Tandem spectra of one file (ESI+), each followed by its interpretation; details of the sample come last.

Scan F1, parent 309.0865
180.0823, 6 | 205.0749, 7 C14H9N2+ | 206.0841, 23 | 207.0905, 12 C14H11N2+ | 217.0771, 5 C15H9N2+ | 221.0715, 8 C14H9N2O+ | 232.0618, 4 C12H10NO4+ | 234.0787, 8 | 235.0874, 6 C15H11N2O+ | 263.0814, 100 C16H11N2O2+ | 264.0844, 11 | 281.0914, 11 C16H13N2O3+ | 291.0773, 5 C17H11N2O3+ | 309.0905, 5
[M+H]+ of C17H12N2O4, probably Flazin, O=C(O)c1cc2c([nH]c3ccccc32)c(-c2ccc(CO)o2)n1. Likely class: Harmala alkaloids. Confidence 0.79. Retention time: 3.8 min.
Possible structures for C17H12N2O4 [M+H]+ (probability): Flazin, O=C(O)c1cc2c([nH]c3ccccc32)c(-c2ccc(CO)o2)n1, p=0.79; other, p=0.21

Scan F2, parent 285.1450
99.0682, 8 | 135.0290, 8 C4H7O5+ | 138.0556, 9 C7H8NO2+ | 149.0703, 8 C8H9N2O+ | 152.0570, 100 | 153.0410, 7 | 153.0607, 13 | 179.0821, 7 C9H11N2O2+ | 193.0609, 8 | 195.0802, 9 | 195.1104, 13 | 197.0926, 44 C9H13N2O3+ | 211.1071, 8 C10H15N2O3+ | 226.1300, 10 | 237.1298, 7 | 241.0826, 47 C10H13N2O5+ | 270.1177, 8 | 285.1427, 17 C13H21N2O5+ (precursor)
[M+H]+ of C13H20N2O5, probably Palythene, CC=CNC1=C(OC)C(=NCC(=O)O)CC(O)(CO)C1. Likely class: Carboxylic acids and derivatives. This scan alone may not settle the call. Confidence 0.80. Retention time: 0.7 min.
Possible structures for C13H20N2O5 [M+H]+ (probability): Palythene, CC=CNC1=C(OC)C(=NCC(=O)O)CC(O)(CO)C1, p=0.80; other, p=0.20

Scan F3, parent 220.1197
119.0348, 10 C5H3N4+ | 121.0504, 9 C5H5N4+ | 136.0624, 14 C5H6N5+ | 148.0625, 100 | 149.0673, 9 | 160.0641, 4 | 185.0819, 9 C10H9N4+ | 202.1082, 6 C10H12N5+ | 220.1190, 28 C10H14N5O+ (precursor)
[M+H]+ of C10H13N5O; best candidate, uncertain: Zeatin, CC(=CCNc1nc[nH]c2ncnc1-2)CO. Likely class: Imidazopyrimidines. Confidence 0.55. Retention time: 0.6 min.
Possible structures for C10H13N5O [M+H]+ (probability): Zeatin, CC(=CCNc1nc[nH]c2ncnc1-2)CO, p=0.55; 3-ethyl-1-(7H-purin-6-yl)azetidin-3-ol, CCC1(O)CN(c2ncnc3nc[nH]c23)C1, p=0.09; other, p=0.36

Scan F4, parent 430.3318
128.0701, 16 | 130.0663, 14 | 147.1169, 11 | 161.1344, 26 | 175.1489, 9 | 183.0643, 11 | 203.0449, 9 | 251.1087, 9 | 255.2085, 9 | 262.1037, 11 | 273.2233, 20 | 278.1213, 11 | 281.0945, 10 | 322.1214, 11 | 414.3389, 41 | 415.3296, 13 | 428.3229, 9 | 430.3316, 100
Tentative composition C27H44NO3+. Retention time: 4.0 min.

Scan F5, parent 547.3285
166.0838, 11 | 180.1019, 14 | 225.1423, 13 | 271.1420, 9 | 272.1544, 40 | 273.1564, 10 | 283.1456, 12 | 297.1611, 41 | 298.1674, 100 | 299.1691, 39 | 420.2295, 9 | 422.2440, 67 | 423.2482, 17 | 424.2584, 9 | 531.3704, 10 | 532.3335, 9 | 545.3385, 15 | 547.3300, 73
Candidate ion formulas, none certain: C32H43N4O4+ (score 0.15, explains 84%). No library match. Retention time: 4.0 min.

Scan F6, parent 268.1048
119.0339, 6 | 120.0848, 6 | 136.0618, 100 C5H6N5+ protonated adenine | 137.0453, 13 C5H5N4O+ | 137.0635, 11 | 152.0569, 8 C5H6N5O+
[M+H]+ of C10H13N5O4, probably Adenosine, Nc1ncnc2c1ncn2C1OC(CO)C(O)C1O. Likely class: Purine nucleosides. Confidence 0.87. Retention time: 0.6 min.
Possible structures for C10H13N5O4 [M+H]+ (probability): Adenosine, Nc1ncnc2c1ncn2C1OC(CO)C(O)C1O, p=0.87; other, p=0.13

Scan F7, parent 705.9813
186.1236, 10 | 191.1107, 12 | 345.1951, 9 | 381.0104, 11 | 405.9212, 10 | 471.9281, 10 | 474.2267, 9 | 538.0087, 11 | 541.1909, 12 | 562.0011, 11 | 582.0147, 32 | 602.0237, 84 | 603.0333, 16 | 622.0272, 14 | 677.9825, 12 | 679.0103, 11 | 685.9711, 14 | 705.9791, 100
Neutral losses: HF to 685.9711, CO to 677.9825. Formula: undetermined. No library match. Retention time: 2.8 min.

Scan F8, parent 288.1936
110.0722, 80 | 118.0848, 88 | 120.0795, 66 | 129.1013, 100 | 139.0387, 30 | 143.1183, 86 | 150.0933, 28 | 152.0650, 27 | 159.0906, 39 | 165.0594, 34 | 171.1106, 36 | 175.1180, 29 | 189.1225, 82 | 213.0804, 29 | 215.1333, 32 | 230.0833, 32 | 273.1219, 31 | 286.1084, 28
Small ions: 118.0848 C5H12NO2+. Formula: undetermined. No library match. Retention time: 3.0 min.

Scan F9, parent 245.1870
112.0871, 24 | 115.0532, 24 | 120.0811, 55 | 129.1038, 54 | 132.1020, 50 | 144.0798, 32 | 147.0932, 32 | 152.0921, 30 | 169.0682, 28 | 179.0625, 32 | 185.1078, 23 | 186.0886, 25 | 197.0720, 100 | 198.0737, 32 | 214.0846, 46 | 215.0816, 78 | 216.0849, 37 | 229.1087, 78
Tentative composition C12H25N2O3+. This spectrum alone may not be enough to confirm it. Some main peaks are unassigned, so the spectrum may be mixed. Retention time: 3.1 min.

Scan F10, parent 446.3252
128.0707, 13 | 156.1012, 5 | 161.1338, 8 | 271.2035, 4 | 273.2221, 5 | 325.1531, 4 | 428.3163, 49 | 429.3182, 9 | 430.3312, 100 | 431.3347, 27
The ion is C27H44NO4+. Retention time: 3.9 min.

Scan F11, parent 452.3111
110.0708, 51 C5H8N3+ | 149.0847, 7 | 156.0773, 30 C6H10N3O2+ | 233.1746, 8 C12H25O4+ | 243.0691, 6 | 263.1165, 6 | 263.1487, 7 | 267.1142, 7 | 327.1488, 7 | 329.6626, 7 | 406.3063, 21 C23H40N3O3+ | 407.3091, 11 | 408.3216, 9 C23H42N3O3+ | 410.1424, 8 | 431.3337, 16 | 432.3397, 7 | 450.3036, 7 | 452.3113, 100 C24H42N3O5+ (precursor)
C24H42N3O5+; most likely C24H41N3O5 as [M+H]+. No structure assigned. Likely class: Carboxylic acids and derivatives. This scan alone may not settle the call. Confidence 0.89. Retention time: 4.1 min.
Possible structures for C24H41N3O5 [M+H]+ (probability): O=C(O)CCCCCCCCCCCCCCCCC(=O)NC(Cc1cnc[nH]1)C(=O)O (in silico), p=0.11; O=C(CCCCCCCC1OC1CCCCCCCCO)NC(Cc1cnc[nH]1)C(=O)O (in silico), p=0.04; other, p=0.85

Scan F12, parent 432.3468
112.0764, 12 C6H10NO+ | 140.1081, 7 C8H14NO+ | 147.1169, 6 C11H15+ | 151.1258, 5 | 161.1337, 10 | 162.1290, 10 | 207.1113, 4 | 255.2117, 12 C19H27+ | 273.2212, 16 C19H29O+ | 414.3367, 100 C27H44NO2+ | 415.3403, 39 | 416.3393, 5 | 432.3475, 40 C27H46NO3+ (precursor)
Tentatively CC1CNC2C(C)C3C(CC4C5CCC6CC(O)CCC6(C)C5CCC43C)OC2(O)C1 or a related isomer (C27H45NO3, [M+H]+). Likely class: Steroids and steroid derivatives. Confidence 0.50. Retention time: 4.3 min.
Possible structures for C27H45NO3 [M+H]+ (probability): CC1CNC2C(C)C3C(CC4C5CCC6CC(O)CCC6(C)C5CCC43C)OC2(O)C1, p=0.18; CC1CNC2(CC1O)OC1CC3C4CCC5CC(O)CCC5(C)C4CCC3(C)C1C2C, p=0.06; Peimine, CC1CCC2N(C1)CC1C3CC4C(CC(O)C5CC(O)CCC54C)C3CCC1C2(C)O, p=0.03; other, p=0.73

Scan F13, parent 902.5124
109.0296, 2 C6H5O2+ | 127.0373, 4 C6H7O3+ | 145.0503, 12 C6H9O4+ | 163.0606, 6 C6H11O5+ | 180.1014, 3 C10H14NO2+ | 255.2108, 8 C19H27+ | 256.2130, 3 | 273.2238, 7 | 274.2260, 3 | 299.1695, 3 C12H27O8+ | 416.3539, 7 C27H46NO2+ | 457.2433, 2 C23H37O9+ | 597.3384, 3 | 884.5001, 3 C45H74NO16+ | 898.4934, 6 | 899.0017, 5 | 900.4940, 4 | 902.5117, 100 C45H76NO17+ (precursor)
Tentatively CC1CCC2(NC1)OC1CC3C4CCC5CC(OC6OC(CO)C(OC7OC(CO)C(O)C(O)C7OC7OC(CO)C(O)C(O)C7O)C(O)C6O)CCC5(C)C4CCC3(C)C1C2C or a related isomer (C45H75NO17, [M+H]+). Confidence 0.50. Retention time: 3.6 min.
Possible structures for C45H75NO17 [M+H]+ (probability): CC1CCC2(NC1)OC1CC3C4CCC5CC(OC6OC(CO)C(OC7OC(CO)C(O)C(O)C7OC7OC(CO)C(O)C(O)C7O)C(O)C6O)CCC5(C)C4CCC3(C)C1C2C, p=0.40; CC1CCC2(NC1)OC1CC3C4CCC5(C)CCC(OC6OC(CO)C(OC7OC(CO)C(O)C(O)C7OC7OC(CO)C(O)C(O)C7O)C(O)C6O)CC5C4CCC3(C)C1C2C, p=0.05; CC1CC(O)C2C(C)C3C(CC4C5CCC6CC(OC7OC(CO)C(OC8OC(CO)C(O)C(O)C8OC8OC(CO)C(O)C(O)C8O)C(O)C7O)CCC6(C)C5CCC43C)N2C1, p=0.05; other, p=0.50

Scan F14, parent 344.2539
110.0687, 25 | 120.0788, 23 | 132.0999, 21 | 136.0760, 11 C8H10NO+ | 137.0599, 11 C8H9O2+ | 166.0623, 14 | 177.1037, 11 | 185.1643, 100 C10H21N2O+ | 186.1664, 12 | 187.1412, 13 | 196.0993, 13 | 199.1794, 12 C11H23N2O+ | 213.1571, 17 | 229.1540, 14 C11H21N2O3+ | 231.1689, 21 C11H23N2O3+ | 242.0753, 13 | 245.1859, 15 C12H25N2O3+ | 342.1811, 16
C17H34N3O4+; most likely C17H33N3O4 as [M+H]+. No structure assigned. This scan alone may not settle the call. Confidence 0.74. Retention time: 3.3 min.
Possible structures for C17H33N3O4 [M+H]+ (probability): Val-Ile-Ile, CCC(C)C(NC(=O)C(NC(=O)C(N)C(C)C)C(C)CC)C(=O)O, p=0.17; Val-Leu-Ile, CCC(C)C(NC(=O)C(CC(C)C)NC(=O)C(N)C(C)C)C(=O)O, p=0.10; Val-Ile-Leu, CCC(C)C(NC(=O)C(N)C(C)C)C(=O)NC(CC(C)C)C(=O)O, p=0.06; Ile-Val-Leu, CCC(C)C(N)C(=O)NC(C(=O)NC(CC(C)C)C(=O)O)C(C)C, p=0.04; other, p=0.63

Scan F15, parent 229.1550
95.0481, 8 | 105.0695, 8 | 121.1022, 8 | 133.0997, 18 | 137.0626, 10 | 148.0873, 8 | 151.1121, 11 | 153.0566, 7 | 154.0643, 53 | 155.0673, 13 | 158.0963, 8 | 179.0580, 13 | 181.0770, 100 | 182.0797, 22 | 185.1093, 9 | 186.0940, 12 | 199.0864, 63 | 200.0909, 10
Small ions: 121.1022 C9H13+, 105.0695 C8H9+. Formula: undetermined. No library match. Retention time: 3.3 min.

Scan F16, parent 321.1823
108.0802, 88 C7H10N+ | 109.0833, 9 | 126.0920, 17 C7H12NO+ | 134.0966, 8 C9H12N+ | 136.0758, 94 C8H10NO+ | 137.0790, 11 | 150.0916, 100 C9H12NO+ | 151.0942, 10 | 168.1020, 80 C9H14NO2+ | 169.1046, 7 | 178.0869, 45 C10H12NO2+ | 179.0920, 6 | 196.0975, 34 C10H14NO3+ | 214.0874, 8 | 228.1031, 7 C14H14NO2+ | 233.1660, 13 C14H21N2O+ | 261.1572, 7 C15H21N2O2+ | 275.1768, 11 C16H23N2O2+
C17H25N2O4+; most likely C17H24N2O4 as [M+H]+. No structure assigned. Confidence 0.89. Retention time: 3.7 min.

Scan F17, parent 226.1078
101.0556, 5 | 106.0584, 4 | 107.0676, 5 | 110.0716, 4 | 114.0910, 100 C6H12NO+ | 115.0918, 10 | 115.9627, 4 | 120.0770, 4 | 126.0548, 98 C6H8NO2+ | 127.0564, 6 | 146.0624, 6 | 161.1062, 11 | 178.1315, 6 | 182.0679, 5 | 191.1374, 4 | 207.1121, 6 | 208.0993, 5 | 226.1069, 29 C11H16NO4+ (precursor)
C11H16NO4+; most likely C11H15NO4 as [M+H]+. No structure assigned. Confidence 0.78. Retention time: 2.9 min.

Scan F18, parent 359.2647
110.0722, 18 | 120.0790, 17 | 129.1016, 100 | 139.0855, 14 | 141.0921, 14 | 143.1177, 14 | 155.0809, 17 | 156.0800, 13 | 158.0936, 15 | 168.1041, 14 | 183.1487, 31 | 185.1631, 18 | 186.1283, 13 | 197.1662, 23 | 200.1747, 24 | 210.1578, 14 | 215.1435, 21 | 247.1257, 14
Small ions: 141.0921 C8H13O2+. Candidate ion formulas, none certain: C17H35N4O4+ (score 0.18, explains 83%). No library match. Retention time: 2.9 min.

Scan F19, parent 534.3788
161.0950, 18 C11H13O+ | 161.1308, 11 C12H17+ | 165.0905, 8 C10H13O2+ | 173.1326, 7 C13H17+ | 185.1323, 7 C14H17+ | 281.2263, 8 C21H29+ | 299.2364, 36 C21H31O+ | 300.2410, 11 | 317.2468, 28 C21H33O2+ | 318.2491, 10 | 427.3198, 27 C28H43O3+ | 428.3239, 10 | 456.3464, 37 C29H46NO3+ | 457.3468, 9 | 474.3576, 100 C29H48NO4+ | 475.3611, 33 | 516.3673, 20 C31H50NO5+ | 534.3800, 49 C31H52NO6+ (precursor)
C31H52NO6+; most likely C31H51NO6 as [M+H]+. No structure assigned. Confidence 0.73. Retention time: 4.3 min.

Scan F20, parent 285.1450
110.0688, 10 | 112.0875, 10 | 135.0318, 31 | 148.0824, 11 | 152.0570, 100 | 153.0412, 8 | 161.0707, 9 | 175.1192, 12 | 195.1105, 12 | 197.0919, 52 C9H13N2O3+ | 198.0927, 8 | 217.0996, 8 | 225.1341, 9 | 226.1327, 16 | 239.1024, 13 C11H15N2O4+ | 241.0846, 32 | 270.1208, 12 | 285.1459, 31 C13H21N2O5+ (precursor)
[M+H]+ of C13H20N2O5, probably Palythene, CC=CNC1=C(OC)C(=NCC(=O)O)CC(O)(CO)C1. Likely class: Carboxylic acids and derivatives. This scan alone may not settle the call. Confidence 0.84. Retention time: 0.6 min.
Possible structures for C13H20N2O5 [M+H]+ (probability): Palythene, CC=CNC1=C(OC)C(=NCC(=O)O)CC(O)(CO)C1, p=0.84; other, p=0.16

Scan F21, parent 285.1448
138.0536, 16 C7H8NO2+ | 149.0694, 17 C8H9N2O+ | 151.0853, 10 C8H11N2O+ | 152.0543, 12 C4H10NO5+ | 171.0876, 11 | 179.0820, 15 C9H11N2O2+ | 187.1067, 11 C8H15N2O3+ | 195.0760, 12 C9H11N2O3+ | 197.0929, 100 C9H13N2O3+ | 198.0983, 14 | 211.1075, 10 C10H15N2O3+ | 226.1320, 33 | 239.1030, 10 C11H15N2O4+ | 241.0827, 64 C10H13N2O5+ | 242.0858, 16 | 270.1220, 22 | 271.1232, 11 | 285.1447, 39 C13H21N2O5+ (precursor)
Likely Palythene, CC=CNC1=C(OC)C(=NCC(=O)O)CC(O)(CO)C1 or a close isomer (C13H20N2O5, [M+H]+). Likely class: Carboxylic acids and derivatives. Confidence 0.70. Retention time: 1.2 min.
Possible structures for C13H20N2O5 [M+H]+ (probability): Palythene, CC=CNC1=C(OC)C(=NCC(=O)O)CC(O)(CO)C1, p=0.42; other, p=0.58

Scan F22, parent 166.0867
91.0516, 4 | 93.0692, 6 C7H9+ | 103.0537, 90 C8H7+ | 104.0575, 4 | 105.0737, 4 | 107.0480, 8 C7H7O+ | 118.0625, 4 | 119.0718, 6 | 120.0804, 100 C8H10N+ | 121.0846, 10
C9H12NO2+; most likely C9H11NO2 as [M+H]+. No structure assigned. This scan alone may not settle the call. Confidence 0.76. Retention time: 0.6 min.

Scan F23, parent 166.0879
91.0521, 20 | 93.0664, 7 | 94.0250, 6 | 94.0654, 9 C6H8N+ | 103.0536, 100 C8H7+ | 103.9667, 11 | 104.0539, 14 | 104.8554, 6 | 106.0648, 17 C7H8N+ | 114.9661, 6 | 116.0463, 7 | 120.0804, 71 C8H10N+ | 121.0838, 22 | 124.0889, 9 | 137.0723, 10 | 140.0334, 7 | 149.0724, 9 | 164.1055, 7
C9H12NO2+; most likely C9H11NO2 as [M+H]+. No structure assigned. This scan alone may not settle the call. Confidence 0.80. Retention time: 1.2 min.

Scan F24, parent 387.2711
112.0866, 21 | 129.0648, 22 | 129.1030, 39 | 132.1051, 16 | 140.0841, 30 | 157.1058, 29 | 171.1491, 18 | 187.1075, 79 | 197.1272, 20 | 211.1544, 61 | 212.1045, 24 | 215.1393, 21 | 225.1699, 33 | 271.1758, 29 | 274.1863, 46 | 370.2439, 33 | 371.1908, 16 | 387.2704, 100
Neutral losses: NH3 to 370.2439. Small ions: 129.1030 C6H13N2O+. Candidate ion formulas, none certain: C17H35N6O4+ (score 0.49, explains 87%). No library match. Retention time: 2.9 min.

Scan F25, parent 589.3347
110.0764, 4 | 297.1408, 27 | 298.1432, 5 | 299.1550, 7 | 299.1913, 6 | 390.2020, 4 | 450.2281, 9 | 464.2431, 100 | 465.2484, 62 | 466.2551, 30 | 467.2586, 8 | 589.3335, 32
Formula: undetermined. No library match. Retention time: 4.2 min.

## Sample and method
Organism or sample type: Homo sapiens
Instrument: maXis
Method: organic extract, maXis
Material: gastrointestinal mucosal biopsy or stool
Project: Human dataset
MassIVE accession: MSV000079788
